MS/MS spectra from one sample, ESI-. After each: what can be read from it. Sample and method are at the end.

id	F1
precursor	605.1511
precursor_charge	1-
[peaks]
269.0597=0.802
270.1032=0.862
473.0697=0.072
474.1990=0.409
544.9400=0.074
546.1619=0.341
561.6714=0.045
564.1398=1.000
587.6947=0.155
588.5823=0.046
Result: Best ion formula, uncertain: C28H29O15-. This scan alone may not settle the call. Much of the strong signal is not assigned to this ion. Observed at 90.5 min. Collision energy 35.

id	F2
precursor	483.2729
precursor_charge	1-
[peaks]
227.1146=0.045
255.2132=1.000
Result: Best ion formula, uncertain: C22H44O9P-. This scan alone may not settle the call. Observed at 90.6 min. Collision energy 35.

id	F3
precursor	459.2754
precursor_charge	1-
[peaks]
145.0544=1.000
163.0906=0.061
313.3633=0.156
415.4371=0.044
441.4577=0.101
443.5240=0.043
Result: Best ion formula, uncertain: C27H39O6-. Much of the strong signal is not assigned to this ion. Observed at 90.6 min. Collision energy 35.

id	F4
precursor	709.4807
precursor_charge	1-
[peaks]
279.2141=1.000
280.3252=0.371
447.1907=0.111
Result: Best ion formula, uncertain: C40H70O8P-. This scan alone may not settle the call. Observed at 90.6 min. Collision energy 35.

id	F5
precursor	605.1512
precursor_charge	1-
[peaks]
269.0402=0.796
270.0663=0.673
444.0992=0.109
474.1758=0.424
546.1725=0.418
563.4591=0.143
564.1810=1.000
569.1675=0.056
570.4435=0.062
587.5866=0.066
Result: Best ion formula, uncertain: C28H29O15-. Much of the strong signal is not assigned to this ion. Observed at 90.6 min. Collision energy 35.

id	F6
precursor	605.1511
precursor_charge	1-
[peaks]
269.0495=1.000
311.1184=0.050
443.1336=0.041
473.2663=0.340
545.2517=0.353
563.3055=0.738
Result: Best ion formula, uncertain: C28H29O15-. This scan alone may not settle the call. Much of the strong signal is not assigned to this ion. Observed at 90.7 min. Collision energy 35.

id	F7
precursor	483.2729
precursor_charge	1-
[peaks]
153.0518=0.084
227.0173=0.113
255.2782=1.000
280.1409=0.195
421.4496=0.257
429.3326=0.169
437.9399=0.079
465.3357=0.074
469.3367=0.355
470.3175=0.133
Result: Best ion formula, uncertain: C22H44O9P-. This scan alone may not settle the call. Much of the strong signal is not assigned to this ion. Observed at 90.8 min. Collision energy 35.

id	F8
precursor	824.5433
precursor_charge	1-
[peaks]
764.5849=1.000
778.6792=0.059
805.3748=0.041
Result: Best ion formula, uncertain: C45H79NO10P-. This scan alone may not settle the call. Much of the strong signal is not assigned to this ion. Observed at 90.8 min. Collision energy 35.

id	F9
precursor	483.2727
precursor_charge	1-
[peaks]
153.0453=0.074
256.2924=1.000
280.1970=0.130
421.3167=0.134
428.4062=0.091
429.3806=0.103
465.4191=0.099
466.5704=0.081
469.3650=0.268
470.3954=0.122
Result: Best ion formula, uncertain: C22H44O9P-. Much of the strong signal is not assigned to this ion. Observed at 90.8 min. Collision energy 35.

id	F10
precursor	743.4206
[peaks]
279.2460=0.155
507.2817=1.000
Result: Candidate ion formulas, none certain: C42H65O7P2- 0.71. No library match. The spectrum may be mixed. Observed at 91.0 min. Collision energy 35.

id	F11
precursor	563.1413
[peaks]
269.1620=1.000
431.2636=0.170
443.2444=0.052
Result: Best ion formula, uncertain: C26H27O14-. This scan alone may not settle the call. Observed at 91.1 min. Collision energy 35.

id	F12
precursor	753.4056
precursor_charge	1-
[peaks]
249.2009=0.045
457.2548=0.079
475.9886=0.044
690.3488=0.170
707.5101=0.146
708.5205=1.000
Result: Best ion formula, uncertain: C39H61O14-. Much of the strong signal is not assigned to this ion. Observed at 91.1 min. Collision energy 35.

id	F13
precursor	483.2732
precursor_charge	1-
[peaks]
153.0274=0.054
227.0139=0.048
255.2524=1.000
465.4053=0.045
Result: Best ion formula, uncertain: C22H44O9P-. This scan alone may not settle the call. Much of the strong signal is not assigned to this ion. Observed at 91.1 min. Collision energy 35.

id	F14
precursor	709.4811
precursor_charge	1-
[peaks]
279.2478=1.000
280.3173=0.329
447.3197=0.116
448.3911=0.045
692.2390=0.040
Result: Best ion formula, uncertain: C40H70O8P-. This scan alone may not settle the call. Observed at 91.1 min. Collision energy 35.

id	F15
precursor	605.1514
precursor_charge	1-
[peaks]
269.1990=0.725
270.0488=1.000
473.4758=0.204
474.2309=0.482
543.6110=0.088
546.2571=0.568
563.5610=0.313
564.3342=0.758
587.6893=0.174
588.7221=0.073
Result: Best ion formula, uncertain: C28H29O15-. This scan alone may not settle the call. Much of the strong signal is not assigned to this ion. Observed at 91.1 min. Collision energy 35.

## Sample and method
Listed for the study as a whole: Petroselinum crispum, blank sample
Acquired on: LTQ-FT (Thermo Fisher Scientific)
This injection: cultivar: Paramount; tissue: shoot; treatment: greenhouse grown; organism: Petroselinum crispum
Title: LC-MS analysis of parsley
